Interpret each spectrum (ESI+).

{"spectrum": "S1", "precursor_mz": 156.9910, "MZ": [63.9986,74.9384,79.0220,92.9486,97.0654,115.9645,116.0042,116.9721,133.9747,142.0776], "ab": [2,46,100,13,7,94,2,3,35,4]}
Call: Reads as inorganic or metal-containing ion. Elutes at 5.4 min.

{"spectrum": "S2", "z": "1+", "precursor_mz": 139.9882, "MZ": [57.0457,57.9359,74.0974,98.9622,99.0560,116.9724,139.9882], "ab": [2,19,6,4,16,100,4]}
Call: Reads as inorganic or metal-containing ion. A better scan would help confirm this. Elutes at 5.3 min.

{"spectrum": "S3", "z": "1+", "precursor_mz": 458.3495, "MZ": [57.0711,71.0867,81.0706,85.1023,89.0609,93.0708,109.1020,121.0657,133.0869,147.0815,165.0921,177.1131,209.1190,247.2069,291.2338,315.1822,441.3235,458.3532], "ab": [27,53,4,30,88,5,4,80,49,12,35,6,15,10,14,90,100,7], "ann": ["C4H9+","C5H11+","C6H9+","C6H13+","","C7H9+","C8H13+","C8H9O+","","C10H11O+","C10H13O2+","","C12H17O3+","C17H27O+","","C16H27O6+","C25H45O6+ (loss of NH3)","precursor"]}
Call: Tentatively CCCCCCC(C)(C)c1ccc(OCCOCCOCCOCCOCCO)cc1 or a related isomer (C25H44O6, [M+NH4]+). Elutes at 5.2 min.
Candidates for C25H44O6 [M+NH4]+, with the chance of each: CCCCCCC(C)(C)c1ccc(OCCOCCOCCOCCOCCO)cc1: 40% | CCCCCCCCCc1ccc(OCCOCCOCCOCCOCCO)cc1: 12% | CCC(C)CCC(CC)c1ccc(OCCOCCOCCOCCOCCO)cc1: 3% | none of these: 45%

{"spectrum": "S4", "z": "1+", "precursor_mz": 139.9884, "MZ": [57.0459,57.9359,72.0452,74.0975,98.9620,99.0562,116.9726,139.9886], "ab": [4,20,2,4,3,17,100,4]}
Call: Reads as inorganic or metal-containing ion. A better scan would help confirm this. Elutes at 5.4 min.

{"spectrum": "S5", "z": "1+", "precursor_mz": 504.4427, "MZ": [57.0345,67.0553,69.0710,95.0863,109.1019,123.1173,155.1075,166.1927,195.1757,251.2026,281.9729,355.3631,373.3116,395.9811,423.3640,441.3733,459.3867,504.4434], "ab": [5,7,4,8,21,5,9,4,5,6,6,5,4,5,41,7,67,100], "ann": ["C3H5O+","C5H7+","C5H9+","C7H11+","C8H13+","C9H15+","C9H15O2+","","C13H23O+","C16H27O2+","","","C25H41O2+","","C30H47O+ (loss of C2H11NO2)","C30H49O2+ (loss of C2H9NO)","C30H51O3+ (loss of C2H7N)","precursor"]}
Call: Best ion formula, uncertain: C32H58NO3+. Elutes at 5.3 min.

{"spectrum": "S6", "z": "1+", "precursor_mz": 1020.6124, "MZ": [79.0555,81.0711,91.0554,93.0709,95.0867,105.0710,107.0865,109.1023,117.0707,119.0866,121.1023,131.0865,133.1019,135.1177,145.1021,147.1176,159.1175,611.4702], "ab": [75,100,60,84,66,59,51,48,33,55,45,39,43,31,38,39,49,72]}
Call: Small ions: 159.1175 C12H15+, 147.1176 C11H15+, 145.1021 C11H13+, 135.1177 C10H15+, 131.0865 C10H11+, 121.1023 C9H13+, 119.0866 C9H11+, 117.0707 C9H9+, 109.1023 C8H13+, 107.0865 C8H11+, 105.0710 C8H9+, 95.0867 C7H11+, 93.0709 C7H9+, 91.0554 C7H7+, 81.0711 C6H9+, 79.0555 C6H7+. Often a marker: 91.0554 (benzyl or tropylium); isomers are possible. Elutes at 5.4 min.

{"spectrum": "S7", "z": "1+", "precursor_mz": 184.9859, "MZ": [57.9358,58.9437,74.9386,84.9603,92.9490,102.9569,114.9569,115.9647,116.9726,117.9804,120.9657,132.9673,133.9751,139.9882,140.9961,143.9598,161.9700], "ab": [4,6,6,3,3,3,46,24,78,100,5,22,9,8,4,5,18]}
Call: Reads as inorganic or metal-containing ion. Elutes at 5.4 min.

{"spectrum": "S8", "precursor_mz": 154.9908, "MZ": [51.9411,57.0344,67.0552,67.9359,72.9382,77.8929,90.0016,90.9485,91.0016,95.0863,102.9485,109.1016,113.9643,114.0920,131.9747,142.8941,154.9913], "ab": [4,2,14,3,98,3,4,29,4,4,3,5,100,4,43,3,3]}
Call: Reads as inorganic or metal-containing ion. Elutes at 5.3 min.

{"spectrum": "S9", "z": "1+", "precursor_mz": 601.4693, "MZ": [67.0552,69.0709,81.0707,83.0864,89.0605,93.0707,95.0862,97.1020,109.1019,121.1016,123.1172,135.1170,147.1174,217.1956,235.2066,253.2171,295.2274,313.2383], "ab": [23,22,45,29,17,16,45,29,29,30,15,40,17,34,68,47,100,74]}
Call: Formula candidates: C34H65O8+ (score 0.54, explains 100%). The first would be C34H64O8 as [M+H]+. Under C34H65O8+: peaks explained: 313.2383 C18H33O4+, 295.2274 C18H31O3+, 253.2171 C16H29O2+, 235.2066 C16H27O+, 217.1956 C16H25+, 147.1174 C11H15+, 135.1170 C10H15+, 123.1172 C9H15+, 121.1016 C9H13+, 109.1019 C8H13+, 97.1020 C7H13+, 95.0862 C7H11+, 93.0707 C7H9+, 83.0864 C6H11+, 81.0707 C6H9+, 69.0709 C5H9+, 67.0552 C5H7+. Elutes at 5.4 min.

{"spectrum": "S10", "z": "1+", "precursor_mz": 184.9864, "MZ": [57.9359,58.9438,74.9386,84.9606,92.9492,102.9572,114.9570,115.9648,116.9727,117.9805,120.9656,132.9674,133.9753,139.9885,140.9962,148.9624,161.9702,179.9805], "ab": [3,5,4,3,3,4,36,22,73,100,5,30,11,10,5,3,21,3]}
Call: Reads as inorganic or metal-containing ion. Elutes at 5.4 min.

{"spectrum": "S11", "z": "1+", "precursor_mz": 502.3766, "MZ": [57.0712,71.0867,85.1024,87.0450,89.0608,93.0710,121.0657,133.0866,147.0814,165.0920,177.1134,209.1193,247.2062,291.2332,359.2087,377.8466,485.3499,502.3754], "ab": [24,45,30,5,100,13,64,50,18,32,14,6,21,30,43,13,92,23], "ann": ["C4H9+","C5H11+","C6H13+","C4H7O2+","","C7H9+","C8H9O+","","C10H11O+","C10H13O2+","","C12H17O3+","C17H27O+","","C18H31O7+","","C27H49O7+ (loss of NH3)","precursor"]}
Call: Tentatively CCCCCCCCCc1ccc(OCCOCCOCCOCCOCCOCCO)cc1 or a related isomer (C27H48O7, [M+NH4]+). Class: Benzene and substituted derivatives. Elutes at 5.2 min.
Candidates for C27H48O7 [M+NH4]+, with the chance of each: CCCCCCC(C)(C)c1ccc(OCCOCCOCCOCCOCCOCCO)cc1: 21% | CCCCCCCCCc1ccc(OCCOCCOCCOCCOCCOCCO)cc1: 14% | none of these: 65%

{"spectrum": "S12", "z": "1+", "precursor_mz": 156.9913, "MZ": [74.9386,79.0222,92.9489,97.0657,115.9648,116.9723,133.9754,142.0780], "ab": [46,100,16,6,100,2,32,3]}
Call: Reads as inorganic or metal-containing ion. Elutes at 5.3 min.

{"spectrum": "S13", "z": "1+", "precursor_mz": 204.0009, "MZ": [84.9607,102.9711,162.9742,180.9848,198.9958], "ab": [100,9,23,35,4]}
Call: Reads as inorganic or metal-containing ion. Elutes at 5.3 min.

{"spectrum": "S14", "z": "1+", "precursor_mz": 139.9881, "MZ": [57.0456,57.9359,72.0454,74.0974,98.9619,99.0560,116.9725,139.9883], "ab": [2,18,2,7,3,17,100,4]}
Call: Reads as inorganic or metal-containing ion. A better scan would help confirm this. Elutes at 5.4 min.

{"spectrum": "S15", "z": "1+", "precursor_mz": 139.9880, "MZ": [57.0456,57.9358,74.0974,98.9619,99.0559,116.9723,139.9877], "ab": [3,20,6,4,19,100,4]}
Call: Reads as inorganic or metal-containing ion. A better scan would help confirm this. Elutes at 5.5 min.

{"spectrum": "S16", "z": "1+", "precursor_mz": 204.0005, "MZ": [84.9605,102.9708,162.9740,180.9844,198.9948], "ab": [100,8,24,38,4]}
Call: Reads as inorganic or metal-containing ion. Elutes at 5.5 min.

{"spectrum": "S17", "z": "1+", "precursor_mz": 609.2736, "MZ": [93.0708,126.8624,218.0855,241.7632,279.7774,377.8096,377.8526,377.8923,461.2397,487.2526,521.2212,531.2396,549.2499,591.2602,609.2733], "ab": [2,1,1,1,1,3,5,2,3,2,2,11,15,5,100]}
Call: Small ions: 93.0708 C7H9+. Formula candidates: C34H41O10+ (score 0.43, explains 61%); C22H45N2O17+ (score 0.09, explains 66%). Elutes at 5.4 min.

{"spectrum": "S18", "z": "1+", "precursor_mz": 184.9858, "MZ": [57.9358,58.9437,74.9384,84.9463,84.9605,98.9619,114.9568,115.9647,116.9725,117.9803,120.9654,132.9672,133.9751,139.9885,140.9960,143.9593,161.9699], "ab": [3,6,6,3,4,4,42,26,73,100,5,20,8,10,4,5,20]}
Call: Reads as inorganic or metal-containing ion. Elutes at 5.5 min.

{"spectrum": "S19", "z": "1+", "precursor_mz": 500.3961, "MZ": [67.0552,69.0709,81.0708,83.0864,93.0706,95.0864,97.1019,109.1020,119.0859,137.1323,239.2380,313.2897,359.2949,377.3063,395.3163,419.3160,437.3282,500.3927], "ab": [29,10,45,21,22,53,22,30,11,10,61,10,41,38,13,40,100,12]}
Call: Small ions: 119.0859 C9H11+, 109.1020 C8H13+, 97.1019 C7H13+, 95.0864 C7H11+, 93.0706 C7H9+, 83.0864 C6H11+, 81.0708 C6H9+, 69.0709 C5H9+, 67.0552 C5H7+. Elutes at 5.4 min.

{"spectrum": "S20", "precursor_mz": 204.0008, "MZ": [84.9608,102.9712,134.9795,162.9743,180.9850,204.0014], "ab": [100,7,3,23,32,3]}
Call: Reads as inorganic or metal-containing ion. Elutes at 5.4 min.

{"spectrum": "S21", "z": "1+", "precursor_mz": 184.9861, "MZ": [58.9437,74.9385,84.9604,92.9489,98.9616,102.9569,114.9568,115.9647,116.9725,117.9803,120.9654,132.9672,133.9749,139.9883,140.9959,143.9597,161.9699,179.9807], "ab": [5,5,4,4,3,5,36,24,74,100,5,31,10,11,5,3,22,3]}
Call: Reads as inorganic or metal-containing ion. Elutes at 5.3 min.

{"spectrum": "S22", "z": "1+", "precursor_mz": 590.4286, "MZ": [57.0710,71.0866,85.1024,87.0451,89.0606,93.0706,121.0653,121.1015,133.0864,135.0805,147.0808,165.0920,177.1124,247.2059,291.2314,447.2597,573.4015,590.4295], "ab": [24,43,23,14,100,5,31,6,48,7,12,14,13,25,23,6,76,64], "ann": ["C4H9+","C5H11+","C6H13+","C4H7O2+","","C7H9+","C8H9O+","C9H13+","","C9H11O+","C10H11O+","C10H13O2+","","C17H27O+","C19H31O2+","C22H39O9+","C31H57O9+ (loss of NH3)","precursor"]}
Call: Tentatively CCCCCCCCCc1ccc(OCCOCCOCCOCCOCCOCCOCCOCCO)cc1 or a related isomer (C31H56O9, [M+NH4]+). Class: Phenol ethers. Elutes at 5.3 min.
Candidates for C31H56O9 [M+NH4]+, with the chance of each: CCCCCCCCCc1ccc(OCCOCCOCCOCCOCCOCCOCCOCCO)cc1: 42% | CCCCCCC(C)(C)c1ccc(OCCOCCOCCOCCOCCOCCOCCOCCO)cc1: 7% | CCC(C)CCC(CC)c1ccc(OCCOCCOCCOCCOCCOCCOCCOCCO)cc1: 3% | none of these: 48%

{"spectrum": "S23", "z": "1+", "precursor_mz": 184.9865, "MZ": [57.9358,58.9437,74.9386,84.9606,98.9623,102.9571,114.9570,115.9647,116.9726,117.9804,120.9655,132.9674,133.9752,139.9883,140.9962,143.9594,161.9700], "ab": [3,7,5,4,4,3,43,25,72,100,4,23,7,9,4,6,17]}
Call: Reads as inorganic or metal-containing ion. Elutes at 5.4 min.

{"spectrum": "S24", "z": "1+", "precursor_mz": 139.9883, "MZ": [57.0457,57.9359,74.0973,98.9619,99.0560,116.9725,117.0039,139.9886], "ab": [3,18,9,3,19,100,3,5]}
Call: Reads as inorganic or metal-containing ion. A better scan would help confirm this. Elutes at 5.3 min.

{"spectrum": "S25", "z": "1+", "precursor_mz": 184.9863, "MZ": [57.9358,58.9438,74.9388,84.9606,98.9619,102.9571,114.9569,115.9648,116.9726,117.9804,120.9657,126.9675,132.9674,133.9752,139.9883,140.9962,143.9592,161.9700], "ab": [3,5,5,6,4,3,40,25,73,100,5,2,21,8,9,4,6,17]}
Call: Reads as inorganic or metal-containing ion. Elutes at 5.3 min.

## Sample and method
Sample origin: Plumbago aphylla
MS platform: Q Exactive
Study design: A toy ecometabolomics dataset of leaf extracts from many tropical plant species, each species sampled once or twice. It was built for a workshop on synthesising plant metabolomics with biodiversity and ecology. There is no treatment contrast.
Sample: extract: ethyl acetate (100%); method: Q Exactive, reverse phase C18, ESI positive; material: leaves
Dataset: sdiv ecometabolomics toydataset
